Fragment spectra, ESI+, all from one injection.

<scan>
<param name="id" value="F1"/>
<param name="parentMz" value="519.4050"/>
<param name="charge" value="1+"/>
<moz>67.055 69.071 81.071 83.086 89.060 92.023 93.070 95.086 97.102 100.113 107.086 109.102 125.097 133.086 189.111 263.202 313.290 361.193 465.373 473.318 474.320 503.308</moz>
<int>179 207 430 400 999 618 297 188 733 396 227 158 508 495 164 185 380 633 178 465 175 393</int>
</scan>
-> Ion formula probably C32H55O5+. (p = 0.82). Retention 7.5 min.
Peak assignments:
- 465.373 = C32H49O2+
- 313.290 = C23H37+
- 263.202 = C17H27O2+
- 125.097 = C8H13O+
- 109.102 = C8H13+
- 107.086 = C8H11+
- 97.102 = C7H13+
- 95.086 = C7H11+
- 93.070 = C7H9+
- 83.086 = C6H11+
- 81.071 = C6H9+
- 69.071 = C5H9+
- 67.055 = C5H7+

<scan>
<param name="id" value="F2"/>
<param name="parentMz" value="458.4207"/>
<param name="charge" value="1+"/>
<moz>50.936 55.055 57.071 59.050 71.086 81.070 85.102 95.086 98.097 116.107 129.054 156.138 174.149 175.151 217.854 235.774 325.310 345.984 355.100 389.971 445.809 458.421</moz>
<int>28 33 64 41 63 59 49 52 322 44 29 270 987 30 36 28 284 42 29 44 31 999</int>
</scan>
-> C27H56NO4+; most likely C27H55NO4 as [M+H]+. No structure assigned. Likely class: Fatty Acyls. (p = 0.89). Retention 8.5 min.
Peak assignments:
- 458.421 = C27H56NO4+ precursor
- 174.149 = C9H20NO2+
- 156.138 = C9H18NO+
- 116.107 = C6H14NO+
- 98.097 = C6H12N+
- 95.086 = C7H11+
- 85.102 = C6H13+
- 81.070 = C6H9+
- 71.086 = C5H11+
- 59.050 = C3H7O+
- 57.071 = C4H9+
Chance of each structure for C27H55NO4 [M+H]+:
- CCCCCCCCCCCCCCCCCC(=O)OC(C)CN(CC(C)O)CC(C)O (in silico) 10%
- other 90%

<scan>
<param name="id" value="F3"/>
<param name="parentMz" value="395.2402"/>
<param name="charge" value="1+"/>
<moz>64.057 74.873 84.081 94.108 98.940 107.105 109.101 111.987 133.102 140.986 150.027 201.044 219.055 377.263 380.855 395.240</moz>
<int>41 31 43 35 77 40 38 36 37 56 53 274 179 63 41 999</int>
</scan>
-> Low-mass fragments fit 109.101 C8H13+, 84.081 C5H10N+. Often a marker: 84.081 (lysine or pipecolate immonium); isomers are possible. Formula: undetermined. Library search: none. Retention 8.8 min.

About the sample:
Instrument: Q-Exactive MS
Study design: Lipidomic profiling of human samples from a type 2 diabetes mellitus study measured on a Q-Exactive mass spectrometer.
This injection: run type: pooled QC
Dataset: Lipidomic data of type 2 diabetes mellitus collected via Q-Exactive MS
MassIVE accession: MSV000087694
